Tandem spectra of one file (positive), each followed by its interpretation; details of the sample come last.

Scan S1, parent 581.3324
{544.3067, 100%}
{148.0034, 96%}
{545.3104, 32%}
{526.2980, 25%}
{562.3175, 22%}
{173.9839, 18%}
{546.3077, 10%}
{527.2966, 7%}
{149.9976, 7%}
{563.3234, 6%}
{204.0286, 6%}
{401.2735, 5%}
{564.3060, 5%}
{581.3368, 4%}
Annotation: Tentative composition C29H51NNaO7S+. What was isolated is the M+1 isotope of that ion. RT = 4.6 min

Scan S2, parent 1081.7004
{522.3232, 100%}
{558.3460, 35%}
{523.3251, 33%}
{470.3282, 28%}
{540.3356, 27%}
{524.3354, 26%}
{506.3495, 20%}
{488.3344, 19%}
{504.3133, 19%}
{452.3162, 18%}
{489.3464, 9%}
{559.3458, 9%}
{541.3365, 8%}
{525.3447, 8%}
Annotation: Tentative composition C52H105O22+. Another ion of the same compound would help confirm this. Some main peaks are unassigned, so the spectrum may be mixed. RT = 4.7 min

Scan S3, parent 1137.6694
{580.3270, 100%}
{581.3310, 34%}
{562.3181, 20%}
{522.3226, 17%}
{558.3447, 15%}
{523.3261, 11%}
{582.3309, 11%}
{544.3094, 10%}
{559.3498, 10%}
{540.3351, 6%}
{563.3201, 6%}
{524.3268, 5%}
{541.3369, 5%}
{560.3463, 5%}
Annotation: Tentative composition C58H102N2NaO14S2+. Some main peaks are unassigned, so the spectrum may be mixed. RT = 4.7 min

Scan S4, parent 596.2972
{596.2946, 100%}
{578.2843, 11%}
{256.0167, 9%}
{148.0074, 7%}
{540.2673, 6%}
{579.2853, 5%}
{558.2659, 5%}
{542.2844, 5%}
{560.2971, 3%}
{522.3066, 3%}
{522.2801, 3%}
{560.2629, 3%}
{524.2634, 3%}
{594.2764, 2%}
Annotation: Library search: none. No confident formula. Mass differences fit H2O to 578.2843. RT = 4.8 min

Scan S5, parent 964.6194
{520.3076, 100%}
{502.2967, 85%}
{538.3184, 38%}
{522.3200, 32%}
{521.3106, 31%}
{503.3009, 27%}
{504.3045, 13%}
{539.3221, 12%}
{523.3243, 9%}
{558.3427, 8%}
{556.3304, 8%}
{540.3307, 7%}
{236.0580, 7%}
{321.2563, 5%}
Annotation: Tentative composition C54H87NNaO12+. Another ion of the same compound would help confirm this. RT = 5.0 min

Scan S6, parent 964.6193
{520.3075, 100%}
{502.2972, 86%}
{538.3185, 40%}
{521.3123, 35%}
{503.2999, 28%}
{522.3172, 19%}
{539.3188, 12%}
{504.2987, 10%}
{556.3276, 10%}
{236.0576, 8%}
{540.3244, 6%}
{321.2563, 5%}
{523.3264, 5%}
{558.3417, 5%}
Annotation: Tentative composition C54H87NNaO12+. Another ion of the same compound would help confirm this. RT = 5.0 min

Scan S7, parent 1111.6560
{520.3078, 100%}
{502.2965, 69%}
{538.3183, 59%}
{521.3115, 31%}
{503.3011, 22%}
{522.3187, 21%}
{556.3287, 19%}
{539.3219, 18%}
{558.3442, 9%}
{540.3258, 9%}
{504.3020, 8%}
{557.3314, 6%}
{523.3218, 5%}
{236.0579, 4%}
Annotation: Tentative composition C58H99N2O14S2+. Some main peaks are unassigned, so the spectrum may be mixed. RT = 5.0 min

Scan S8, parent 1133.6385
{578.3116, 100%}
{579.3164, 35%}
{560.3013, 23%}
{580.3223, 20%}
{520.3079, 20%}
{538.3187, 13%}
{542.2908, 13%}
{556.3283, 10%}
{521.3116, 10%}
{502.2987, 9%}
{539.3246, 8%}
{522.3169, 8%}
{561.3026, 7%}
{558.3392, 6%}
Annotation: Composition C58H98N2NaO14S2+; not identified further. Another ion of the same compound would help confirm this. Some main peaks are unassigned, so the spectrum may be mixed. RT = 5.0 min

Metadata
Source given for the study: animalia
MS platform: maXis
Preparation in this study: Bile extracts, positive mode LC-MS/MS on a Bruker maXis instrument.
Method: positive mode LC-MS/MS, maXis
Material: bile
Project: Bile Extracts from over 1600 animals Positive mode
